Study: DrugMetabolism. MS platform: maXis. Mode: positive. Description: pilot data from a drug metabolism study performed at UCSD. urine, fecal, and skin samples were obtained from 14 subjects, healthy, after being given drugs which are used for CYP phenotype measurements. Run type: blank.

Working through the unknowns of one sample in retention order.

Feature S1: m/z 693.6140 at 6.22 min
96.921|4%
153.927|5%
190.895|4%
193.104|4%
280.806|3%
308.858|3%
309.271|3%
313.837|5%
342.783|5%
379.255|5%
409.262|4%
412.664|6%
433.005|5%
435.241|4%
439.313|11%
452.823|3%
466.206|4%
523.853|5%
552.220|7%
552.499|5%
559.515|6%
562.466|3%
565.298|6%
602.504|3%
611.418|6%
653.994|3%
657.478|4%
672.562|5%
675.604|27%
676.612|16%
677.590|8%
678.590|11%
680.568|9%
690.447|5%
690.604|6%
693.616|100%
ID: Neutral losses: H2O to 675.604. Tentative formulas, best first: C42H81N2O5+ (score 0.18, explains 48%).

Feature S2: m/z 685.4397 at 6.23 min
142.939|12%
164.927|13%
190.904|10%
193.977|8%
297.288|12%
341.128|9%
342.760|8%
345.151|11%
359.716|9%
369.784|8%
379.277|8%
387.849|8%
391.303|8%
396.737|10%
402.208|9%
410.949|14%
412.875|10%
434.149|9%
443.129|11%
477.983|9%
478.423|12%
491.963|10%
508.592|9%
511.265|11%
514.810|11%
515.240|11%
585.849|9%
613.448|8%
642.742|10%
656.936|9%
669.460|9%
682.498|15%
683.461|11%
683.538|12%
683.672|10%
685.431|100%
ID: Best ion formula, uncertain: C42H63NaO4P+. Another ion of the same compound would help confirm this.

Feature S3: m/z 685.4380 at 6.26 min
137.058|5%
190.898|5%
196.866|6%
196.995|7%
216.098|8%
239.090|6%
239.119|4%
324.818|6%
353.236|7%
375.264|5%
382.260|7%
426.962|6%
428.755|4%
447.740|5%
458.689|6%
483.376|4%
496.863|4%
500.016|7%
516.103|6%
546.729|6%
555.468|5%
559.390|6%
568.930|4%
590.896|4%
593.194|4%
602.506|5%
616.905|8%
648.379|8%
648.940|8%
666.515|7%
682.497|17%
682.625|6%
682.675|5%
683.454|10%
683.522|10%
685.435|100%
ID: Composition C42H63NaO4P+; not identified further. Another ion of the same compound would help confirm this.

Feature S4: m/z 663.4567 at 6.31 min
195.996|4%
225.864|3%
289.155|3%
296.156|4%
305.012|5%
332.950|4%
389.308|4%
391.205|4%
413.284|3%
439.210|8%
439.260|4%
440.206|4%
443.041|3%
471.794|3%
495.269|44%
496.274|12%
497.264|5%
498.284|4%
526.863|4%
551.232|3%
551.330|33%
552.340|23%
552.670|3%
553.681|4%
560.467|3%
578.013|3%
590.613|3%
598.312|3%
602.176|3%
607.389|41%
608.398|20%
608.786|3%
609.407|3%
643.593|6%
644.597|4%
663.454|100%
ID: Composition C42H64O4P+; not identified further. A better scan would help confirm this. (p = 0.96).
Annotated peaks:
- 391.205: C22H32O4P+
- 551.330: C34H48O4P+ loss of C8H16
- 607.389: C38H56O4P+ loss of C4H8
- 609.407: C38H58O4P+ loss of C4H6
- 663.454: C42H64O4P+ (precursor)

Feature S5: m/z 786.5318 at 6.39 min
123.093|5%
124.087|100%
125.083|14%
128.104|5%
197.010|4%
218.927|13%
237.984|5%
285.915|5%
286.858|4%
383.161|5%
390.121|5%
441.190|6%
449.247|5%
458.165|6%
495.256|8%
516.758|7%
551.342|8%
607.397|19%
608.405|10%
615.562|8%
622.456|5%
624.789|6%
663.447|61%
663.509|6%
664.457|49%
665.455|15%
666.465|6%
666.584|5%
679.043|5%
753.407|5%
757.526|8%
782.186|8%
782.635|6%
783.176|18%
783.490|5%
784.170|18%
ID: Best ion formula, uncertain: C42H77NO10P+. A better scan would help confirm this. (p = 0.70).
Annotated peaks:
- 607.397: C31H60O9P+ loss of C11H17NO
- 608.405: C34H59NO6P+ loss of C8H18O4
- 663.509: C40H72O5P+ loss of C2H5NO5

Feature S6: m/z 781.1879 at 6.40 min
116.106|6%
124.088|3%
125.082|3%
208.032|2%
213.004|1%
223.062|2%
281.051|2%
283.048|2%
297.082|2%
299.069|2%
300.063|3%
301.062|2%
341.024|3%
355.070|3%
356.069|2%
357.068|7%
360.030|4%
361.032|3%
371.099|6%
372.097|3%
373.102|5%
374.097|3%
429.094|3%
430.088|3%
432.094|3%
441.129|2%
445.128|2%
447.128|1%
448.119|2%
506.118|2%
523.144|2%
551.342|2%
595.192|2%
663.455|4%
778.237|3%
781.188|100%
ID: Unknown.

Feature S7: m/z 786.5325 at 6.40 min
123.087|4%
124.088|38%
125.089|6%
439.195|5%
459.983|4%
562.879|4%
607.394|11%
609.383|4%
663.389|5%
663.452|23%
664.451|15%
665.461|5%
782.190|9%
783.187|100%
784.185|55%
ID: Best ion formula, uncertain: C42H77NO10P+. A better scan would help confirm this. Much of the strong signal is not assigned to this ion.

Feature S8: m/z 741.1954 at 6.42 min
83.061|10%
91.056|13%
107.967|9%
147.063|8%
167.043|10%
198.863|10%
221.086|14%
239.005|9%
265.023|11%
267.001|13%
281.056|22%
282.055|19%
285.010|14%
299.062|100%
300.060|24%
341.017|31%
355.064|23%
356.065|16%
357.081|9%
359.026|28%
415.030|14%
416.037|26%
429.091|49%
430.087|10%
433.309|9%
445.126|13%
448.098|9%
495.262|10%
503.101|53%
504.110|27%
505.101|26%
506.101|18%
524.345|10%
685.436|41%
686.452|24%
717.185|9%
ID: Likely siloxane background ion. A better scan would help confirm this. (p = 0.93)

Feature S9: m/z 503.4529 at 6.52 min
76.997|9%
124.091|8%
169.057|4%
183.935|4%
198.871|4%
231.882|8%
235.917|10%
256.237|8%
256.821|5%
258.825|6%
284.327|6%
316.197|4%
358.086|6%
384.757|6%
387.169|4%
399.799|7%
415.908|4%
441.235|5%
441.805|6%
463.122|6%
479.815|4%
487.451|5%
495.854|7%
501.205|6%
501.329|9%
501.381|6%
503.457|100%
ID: Composition C30H60N2NaO2+; not identified further. Another ion of the same compound would help confirm this.

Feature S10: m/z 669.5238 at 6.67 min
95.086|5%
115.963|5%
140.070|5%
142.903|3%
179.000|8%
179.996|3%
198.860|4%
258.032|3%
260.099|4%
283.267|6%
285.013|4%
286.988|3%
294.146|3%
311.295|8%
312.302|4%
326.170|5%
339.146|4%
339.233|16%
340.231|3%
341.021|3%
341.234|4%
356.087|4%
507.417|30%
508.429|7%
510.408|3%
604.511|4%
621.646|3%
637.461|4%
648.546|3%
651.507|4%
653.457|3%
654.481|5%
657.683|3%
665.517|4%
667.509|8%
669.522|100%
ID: Neutral losses: H2O to 651.507.

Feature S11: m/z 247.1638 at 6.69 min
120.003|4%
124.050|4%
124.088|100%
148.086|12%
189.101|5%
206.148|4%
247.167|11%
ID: Best ion formula, uncertain: C12H19N6+. A better scan would help confirm this. (p = 0.78).
Annotated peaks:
- 124.088: C6H10N3+ loss of C6H9N3
- 148.086: C8H10N3+ loss of C4H9N3
- 247.167: C12H19N6+ (precursor)

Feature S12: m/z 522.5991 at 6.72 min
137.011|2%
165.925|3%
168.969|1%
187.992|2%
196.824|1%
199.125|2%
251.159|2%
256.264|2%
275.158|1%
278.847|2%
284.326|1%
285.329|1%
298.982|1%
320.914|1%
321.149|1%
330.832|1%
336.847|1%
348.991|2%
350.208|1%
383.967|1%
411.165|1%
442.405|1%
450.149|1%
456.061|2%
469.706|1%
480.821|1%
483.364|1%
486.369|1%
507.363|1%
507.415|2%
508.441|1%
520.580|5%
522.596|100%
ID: Best ion formula, uncertain: C36H76N+. A better scan would help confirm this.

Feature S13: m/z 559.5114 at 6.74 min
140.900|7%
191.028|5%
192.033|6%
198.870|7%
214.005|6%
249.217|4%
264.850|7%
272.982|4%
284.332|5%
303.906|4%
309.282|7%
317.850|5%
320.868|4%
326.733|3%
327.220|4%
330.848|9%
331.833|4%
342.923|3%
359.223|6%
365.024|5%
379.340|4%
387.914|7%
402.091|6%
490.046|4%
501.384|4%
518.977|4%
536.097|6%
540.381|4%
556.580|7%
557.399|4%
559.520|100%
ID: Best ion formula, uncertain: C34H68N2NaO2+. Another ion of the same compound would help confirm this.

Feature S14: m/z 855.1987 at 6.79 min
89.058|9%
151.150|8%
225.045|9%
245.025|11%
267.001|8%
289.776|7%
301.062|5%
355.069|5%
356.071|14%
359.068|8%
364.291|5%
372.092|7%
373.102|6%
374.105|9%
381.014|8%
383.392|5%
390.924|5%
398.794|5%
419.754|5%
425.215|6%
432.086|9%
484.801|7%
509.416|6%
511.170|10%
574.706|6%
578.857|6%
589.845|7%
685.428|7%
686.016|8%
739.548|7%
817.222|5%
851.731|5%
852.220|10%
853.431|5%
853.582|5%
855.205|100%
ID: Likely siloxane background ion. A better scan would help confirm this. (p = 0.91)

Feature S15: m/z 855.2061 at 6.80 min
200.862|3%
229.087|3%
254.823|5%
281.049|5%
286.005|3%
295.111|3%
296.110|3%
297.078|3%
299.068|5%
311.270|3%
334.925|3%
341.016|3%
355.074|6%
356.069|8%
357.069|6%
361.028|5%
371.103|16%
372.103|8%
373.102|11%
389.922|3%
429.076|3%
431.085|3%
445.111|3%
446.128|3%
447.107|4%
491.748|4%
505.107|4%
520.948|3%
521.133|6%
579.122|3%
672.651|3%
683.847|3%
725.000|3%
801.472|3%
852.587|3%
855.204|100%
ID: Likely siloxane background ion. A better scan would help confirm this. (p = 0.93)

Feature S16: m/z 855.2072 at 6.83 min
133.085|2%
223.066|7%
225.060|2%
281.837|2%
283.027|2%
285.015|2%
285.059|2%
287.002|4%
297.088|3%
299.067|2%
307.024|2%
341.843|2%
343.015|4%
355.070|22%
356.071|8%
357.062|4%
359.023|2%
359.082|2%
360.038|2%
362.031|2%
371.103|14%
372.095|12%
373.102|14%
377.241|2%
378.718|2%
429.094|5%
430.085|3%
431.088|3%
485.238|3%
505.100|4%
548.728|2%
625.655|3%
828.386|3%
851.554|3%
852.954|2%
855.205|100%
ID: Likely siloxane background ion. A better scan would help confirm this. (p = 0.93)
